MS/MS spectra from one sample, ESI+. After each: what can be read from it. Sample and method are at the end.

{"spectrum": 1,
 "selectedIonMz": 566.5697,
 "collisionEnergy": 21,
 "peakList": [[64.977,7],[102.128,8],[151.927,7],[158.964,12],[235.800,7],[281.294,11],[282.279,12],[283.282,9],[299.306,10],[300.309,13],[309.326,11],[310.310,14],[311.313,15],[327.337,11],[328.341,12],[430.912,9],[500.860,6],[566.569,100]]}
Composition C36H73N2O2+; not identified further. What was isolated is the M+1 isotope of that ion. The spectrum may be mixed. RT 802 s.

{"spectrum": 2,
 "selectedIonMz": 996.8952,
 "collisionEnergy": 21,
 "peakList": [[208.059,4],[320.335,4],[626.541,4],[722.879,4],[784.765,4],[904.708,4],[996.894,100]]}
Best ion formula, uncertain: C64H118NO6+. A better scan would help confirm this. RT 743 s.

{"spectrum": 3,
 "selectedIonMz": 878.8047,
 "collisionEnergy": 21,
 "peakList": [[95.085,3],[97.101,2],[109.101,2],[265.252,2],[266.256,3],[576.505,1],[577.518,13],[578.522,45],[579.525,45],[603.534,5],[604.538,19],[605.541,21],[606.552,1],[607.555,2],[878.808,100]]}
Best ion formula, uncertain: C55H106NO6+. What was isolated is the M+2 isotope of that ion. RT 735 s.

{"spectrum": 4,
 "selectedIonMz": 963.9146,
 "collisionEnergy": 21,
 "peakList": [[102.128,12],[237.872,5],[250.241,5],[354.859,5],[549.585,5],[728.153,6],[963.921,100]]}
Best ion formula, uncertain: C61H120NO6+. What was isolated is the M+1 isotope of that ion. RT 783 s.

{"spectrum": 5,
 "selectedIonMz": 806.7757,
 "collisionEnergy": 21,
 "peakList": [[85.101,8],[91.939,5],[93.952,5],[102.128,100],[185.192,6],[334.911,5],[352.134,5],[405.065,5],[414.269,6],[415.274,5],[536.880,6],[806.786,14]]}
Not annotated. RT 774 s.

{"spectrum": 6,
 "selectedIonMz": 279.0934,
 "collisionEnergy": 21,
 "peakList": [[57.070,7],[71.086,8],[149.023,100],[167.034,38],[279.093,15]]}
Unassigned. The spectrum may be mixed. RT 776 s.

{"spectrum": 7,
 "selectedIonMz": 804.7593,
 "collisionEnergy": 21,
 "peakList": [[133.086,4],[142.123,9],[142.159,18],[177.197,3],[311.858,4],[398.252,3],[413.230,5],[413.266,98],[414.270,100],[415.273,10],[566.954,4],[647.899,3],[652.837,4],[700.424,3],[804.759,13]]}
Unknown. RT 782 s.

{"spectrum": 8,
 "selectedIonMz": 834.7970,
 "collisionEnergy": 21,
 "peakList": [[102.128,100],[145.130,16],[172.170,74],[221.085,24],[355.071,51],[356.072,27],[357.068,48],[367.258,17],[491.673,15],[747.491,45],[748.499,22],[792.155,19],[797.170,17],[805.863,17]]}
Not annotated. RT 784 s.

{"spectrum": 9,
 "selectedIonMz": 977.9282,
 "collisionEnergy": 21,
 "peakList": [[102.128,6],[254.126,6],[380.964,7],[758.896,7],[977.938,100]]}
Best ion formula, uncertain: C62H122NO6+. What was isolated is the M+1 isotope of that ion. RT 806 s.

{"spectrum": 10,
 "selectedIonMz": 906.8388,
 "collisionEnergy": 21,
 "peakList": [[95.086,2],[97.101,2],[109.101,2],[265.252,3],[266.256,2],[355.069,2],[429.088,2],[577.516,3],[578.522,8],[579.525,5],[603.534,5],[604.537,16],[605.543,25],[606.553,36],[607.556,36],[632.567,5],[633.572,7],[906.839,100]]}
Best ion formula, uncertain: C57H110NO6+. What was isolated is the M+2 isotope of that ion. RT 761 s.

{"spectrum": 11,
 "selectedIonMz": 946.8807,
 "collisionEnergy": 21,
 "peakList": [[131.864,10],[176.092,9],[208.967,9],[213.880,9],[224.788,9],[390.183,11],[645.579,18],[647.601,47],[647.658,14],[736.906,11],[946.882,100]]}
Composition C60H116NO6+; not identified further. A better scan would help confirm this. RT 799 s.

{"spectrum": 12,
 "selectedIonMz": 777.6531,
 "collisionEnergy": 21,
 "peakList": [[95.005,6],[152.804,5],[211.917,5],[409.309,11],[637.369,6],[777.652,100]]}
Composition C53H86NaO2+; not identified further. Another ion of the same compound would help confirm this. RT 773 s.

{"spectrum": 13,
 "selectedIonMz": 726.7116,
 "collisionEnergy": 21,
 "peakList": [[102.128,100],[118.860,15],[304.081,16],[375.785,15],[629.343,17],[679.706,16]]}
Candidate ion formulas, none certain: C49H92NO2+ 0.55. RT 764 s.

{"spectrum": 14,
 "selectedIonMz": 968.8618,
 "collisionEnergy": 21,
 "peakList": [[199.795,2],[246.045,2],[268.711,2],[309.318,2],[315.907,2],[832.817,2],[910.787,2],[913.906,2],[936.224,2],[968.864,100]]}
Best ion formula, uncertain: C60H115NNaO6+. Another ion of the same compound would help confirm this. RT 743 s.

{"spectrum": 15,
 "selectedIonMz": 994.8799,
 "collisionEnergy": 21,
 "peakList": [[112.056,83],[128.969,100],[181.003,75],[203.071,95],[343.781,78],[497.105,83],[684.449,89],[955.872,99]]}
Best ion formula, uncertain: C64H116NO6+. Some main peaks are unassigned, so the spectrum may be mixed. RT 751 s.

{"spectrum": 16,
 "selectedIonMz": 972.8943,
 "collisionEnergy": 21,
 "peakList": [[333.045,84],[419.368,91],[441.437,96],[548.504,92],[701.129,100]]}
Best ion formula, uncertain: C62H118NO6+. A better scan would help confirm this. RT 770 s.

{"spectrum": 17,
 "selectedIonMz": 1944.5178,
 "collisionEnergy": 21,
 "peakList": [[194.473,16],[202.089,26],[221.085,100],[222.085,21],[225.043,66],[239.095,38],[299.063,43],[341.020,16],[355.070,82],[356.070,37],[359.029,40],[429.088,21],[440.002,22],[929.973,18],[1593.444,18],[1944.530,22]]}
Reads as siloxane background ion. Estimated probability 0.95. RT 776 s.

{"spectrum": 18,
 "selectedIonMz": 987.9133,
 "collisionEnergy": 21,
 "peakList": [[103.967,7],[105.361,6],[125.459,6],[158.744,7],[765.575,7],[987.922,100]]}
Best ion formula, uncertain: C63H120NO6+. What was isolated is the M+1 isotope of that ion. RT 769 s.

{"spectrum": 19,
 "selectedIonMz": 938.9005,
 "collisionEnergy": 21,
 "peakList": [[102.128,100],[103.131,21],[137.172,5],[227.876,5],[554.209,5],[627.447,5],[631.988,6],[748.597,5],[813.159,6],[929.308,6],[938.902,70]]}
Best ion formula, uncertain: C59H118NO6+. What was isolated is the M+2 isotope of that ion. Estimated probability 0.58. RT 754 s.

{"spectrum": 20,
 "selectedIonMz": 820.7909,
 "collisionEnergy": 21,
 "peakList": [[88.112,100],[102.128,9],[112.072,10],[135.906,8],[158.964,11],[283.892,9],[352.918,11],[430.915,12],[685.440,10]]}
Not annotated. RT 801 s.

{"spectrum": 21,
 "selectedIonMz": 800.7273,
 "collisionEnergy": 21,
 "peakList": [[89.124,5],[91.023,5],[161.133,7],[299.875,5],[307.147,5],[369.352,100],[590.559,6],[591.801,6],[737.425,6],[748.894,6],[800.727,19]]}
A weak lead: CE 28:5, C55H90O2, [M+NH4]+. Estimated probability 0.63. RT 797 s.
Peak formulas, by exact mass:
- m/z 800.727 C55H94NO2+ precursor
- m/z 369.352 C27H45+
- m/z 161.133 C12H17+

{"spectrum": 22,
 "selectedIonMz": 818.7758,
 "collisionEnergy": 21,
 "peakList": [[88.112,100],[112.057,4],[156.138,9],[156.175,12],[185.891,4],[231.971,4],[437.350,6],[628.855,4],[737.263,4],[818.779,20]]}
Not annotated. RT 783 s.

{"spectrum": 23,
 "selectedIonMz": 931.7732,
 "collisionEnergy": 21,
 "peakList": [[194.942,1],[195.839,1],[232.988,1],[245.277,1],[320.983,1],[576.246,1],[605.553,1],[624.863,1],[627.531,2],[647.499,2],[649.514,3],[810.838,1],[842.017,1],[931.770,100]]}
Composition C59H104NaO6+; not identified further. Another ion of the same compound would help confirm this. RT 744 s.

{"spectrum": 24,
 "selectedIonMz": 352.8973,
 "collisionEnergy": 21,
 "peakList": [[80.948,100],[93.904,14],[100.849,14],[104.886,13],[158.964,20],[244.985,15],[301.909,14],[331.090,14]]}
Reads as inorganic or metal-containing ion. Estimated probability 0.65. RT 802 s.

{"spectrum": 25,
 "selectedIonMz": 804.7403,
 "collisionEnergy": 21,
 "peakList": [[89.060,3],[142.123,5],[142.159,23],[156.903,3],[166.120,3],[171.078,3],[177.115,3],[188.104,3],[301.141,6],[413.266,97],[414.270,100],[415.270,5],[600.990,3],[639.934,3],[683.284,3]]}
Best ion formula, uncertain: C55H96NO2+. What was isolated is the M+2 isotope of that ion. RT 810 s.

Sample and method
Source: Homo sapiens; human cytomegalovirus
Acquired on: Thermo Orbitrap Exploris 240
Study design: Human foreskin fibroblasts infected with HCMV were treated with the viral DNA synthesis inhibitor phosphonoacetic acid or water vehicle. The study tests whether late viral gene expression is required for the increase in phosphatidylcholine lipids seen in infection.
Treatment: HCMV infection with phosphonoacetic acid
Time: 72 hours post infection
Material: cultured primary fibroblast cells
Strain: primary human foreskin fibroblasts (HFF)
Method: positive mode, reversed phase C18
Dose: 100 ug/mL
Dataset: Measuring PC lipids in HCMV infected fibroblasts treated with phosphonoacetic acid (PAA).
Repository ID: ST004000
